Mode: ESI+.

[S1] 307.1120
m/z 307.112 <100> [precursor]  95.086 <27> [C7H11+]  191.179 <23>  81.070 <21> [C6H9+]  289.217 <21>  109.101 <17> [C8H13+]  107.086 <16> [C8H11+]  289.158 <15>  121.101 <15> [C9H13+]  93.070 <12> [C7H9+]  135.117 <12> [C10H15+]  123.117 <11> [C9H15+]  289.122 <10>  289.252 <10>.
Identity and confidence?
C18H20NaOS+; most likely C18H20OS as [M+Na]+. No structure assigned. Another ion of the same compound would help confirm this. RT 12.1 min.
